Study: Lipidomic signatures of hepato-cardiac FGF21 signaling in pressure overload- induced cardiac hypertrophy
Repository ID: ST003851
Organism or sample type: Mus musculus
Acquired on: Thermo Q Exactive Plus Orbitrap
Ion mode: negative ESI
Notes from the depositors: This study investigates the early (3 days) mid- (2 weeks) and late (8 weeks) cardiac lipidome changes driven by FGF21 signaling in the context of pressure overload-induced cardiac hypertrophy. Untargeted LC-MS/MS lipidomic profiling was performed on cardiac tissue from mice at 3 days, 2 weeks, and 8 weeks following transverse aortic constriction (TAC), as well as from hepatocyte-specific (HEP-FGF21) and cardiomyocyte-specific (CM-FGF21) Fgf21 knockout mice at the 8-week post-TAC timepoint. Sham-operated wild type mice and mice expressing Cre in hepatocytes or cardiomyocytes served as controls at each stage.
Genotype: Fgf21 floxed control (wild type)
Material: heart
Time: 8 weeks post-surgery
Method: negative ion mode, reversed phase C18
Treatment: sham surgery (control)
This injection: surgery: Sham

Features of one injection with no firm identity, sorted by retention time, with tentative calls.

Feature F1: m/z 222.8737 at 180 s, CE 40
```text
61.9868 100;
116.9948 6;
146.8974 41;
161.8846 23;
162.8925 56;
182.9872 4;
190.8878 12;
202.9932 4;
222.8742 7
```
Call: Likely inorganic or metal-containing ion. Estimated probability 0.80.

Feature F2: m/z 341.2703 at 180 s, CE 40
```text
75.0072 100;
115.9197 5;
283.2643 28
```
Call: The ion is C20H37O4-. Some main peaks are unassigned, so the spectrum may be mixed.

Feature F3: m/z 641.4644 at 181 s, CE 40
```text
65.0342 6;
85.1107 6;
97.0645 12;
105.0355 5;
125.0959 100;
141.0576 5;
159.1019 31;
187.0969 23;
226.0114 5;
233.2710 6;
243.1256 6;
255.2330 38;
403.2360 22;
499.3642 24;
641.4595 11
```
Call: The ion is C36H65O9-.

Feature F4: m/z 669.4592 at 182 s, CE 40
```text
57.0330 5;
97.0645 15;
123.0804 6;
125.0960 100;
187.0969 66 "C9H15O4-";
243.1246 5;
255.2331 27 "C16H31O2-";
261.1343 10 "C12H21O6-";
413.2191 3;
431.2283 16 "C21H35O9-";
499.3635 18 "C28H51O7-";
669.4607 74 "C37H65O10- precursor"
```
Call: The ion is C37H65O10-. Estimated probability 0.99.

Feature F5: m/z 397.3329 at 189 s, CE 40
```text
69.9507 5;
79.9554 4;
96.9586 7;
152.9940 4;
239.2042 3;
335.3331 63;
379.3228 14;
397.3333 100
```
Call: The ion is C24H45O4-.

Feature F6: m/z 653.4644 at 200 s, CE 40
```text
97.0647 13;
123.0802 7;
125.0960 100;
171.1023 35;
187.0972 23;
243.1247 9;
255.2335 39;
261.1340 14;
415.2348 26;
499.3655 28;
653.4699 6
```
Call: The ion is C37H65O9-.

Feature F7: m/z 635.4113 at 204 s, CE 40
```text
149.0961 100 "C10H13O-";
311.2021 44 "C21H27O2-";
635.4124 66 "C43H55O4- precursor"
```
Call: Tentative composition C43H55O4-. Estimated probability 0.66.
Structure candidates for C43H56O4 [M-H]-, most likely first: CC(C)(C)c1ccc(O)c(Cc2cc(C(C)(C)C)cc(Cc3cc(C(C)(C)C)cc(Cc4cc(C(C)(C)C)ccc4O)c3O)c2O)c1 (43%) | CC(C)(C)c1cc(Cc2ccc(O)c(C(C)(C)C)c2)c(O)c(Cc2cc(C(C)(C)C)cc(Cc3ccc(O)c(C(C)(C)C)c3)c2O)c1 (7%) | other (50%)

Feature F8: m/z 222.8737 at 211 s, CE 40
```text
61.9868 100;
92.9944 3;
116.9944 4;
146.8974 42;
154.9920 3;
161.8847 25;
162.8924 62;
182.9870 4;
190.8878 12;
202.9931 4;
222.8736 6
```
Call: Likely inorganic or metal-containing ion. Estimated probability 0.80. The spectrum may be mixed.

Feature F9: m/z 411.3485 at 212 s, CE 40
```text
69.9936 5;
77.9228 2;
99.9240 4;
252.7989 3;
349.3484 55 "C24H45O-";
350.9898 4;
351.8658 3;
393.3396 12;
411.3489 100 "C25H47O4- precursor"
```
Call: Likely formula C25H48O4 ([M-H]-, ion C25H47O4-). Class: Fatty Acyls. Estimated probability 0.82.
Structure candidates for C25H48O4 [M-H]-, most likely first: Pentacosanedioic acid, O=C(O)CCCCCCCCCCCCCCCCCCCCCCCC(=O)O (16%) | other (84%)

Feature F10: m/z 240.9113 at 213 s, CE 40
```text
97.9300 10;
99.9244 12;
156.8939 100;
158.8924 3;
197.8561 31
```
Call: Likely inorganic or metal-containing ion. Estimated probability 0.80. The spectrum may be mixed.

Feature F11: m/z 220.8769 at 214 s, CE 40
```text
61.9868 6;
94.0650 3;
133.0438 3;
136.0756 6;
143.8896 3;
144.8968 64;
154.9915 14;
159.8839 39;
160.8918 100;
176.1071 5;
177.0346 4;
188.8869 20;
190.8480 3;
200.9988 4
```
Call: Likely inorganic or metal-containing ion. Estimated probability 0.80.

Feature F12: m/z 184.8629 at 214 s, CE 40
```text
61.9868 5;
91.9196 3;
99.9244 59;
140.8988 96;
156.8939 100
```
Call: Likely inorganic or metal-containing ion. Estimated probability 0.80. The spectrum may be mixed.

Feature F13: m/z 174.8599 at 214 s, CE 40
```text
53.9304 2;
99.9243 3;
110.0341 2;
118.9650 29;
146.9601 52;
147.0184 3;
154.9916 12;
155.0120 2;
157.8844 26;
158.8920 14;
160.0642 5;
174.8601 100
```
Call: Likely inorganic or metal-containing ion. Estimated probability 0.80.

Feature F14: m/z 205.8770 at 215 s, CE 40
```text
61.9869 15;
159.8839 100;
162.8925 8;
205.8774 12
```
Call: Likely inorganic or metal-containing ion. Estimated probability 0.80.

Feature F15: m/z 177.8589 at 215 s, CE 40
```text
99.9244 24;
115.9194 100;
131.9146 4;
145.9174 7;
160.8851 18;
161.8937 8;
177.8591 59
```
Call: Likely inorganic or metal-containing ion. Estimated probability 0.80. The spectrum may be mixed.
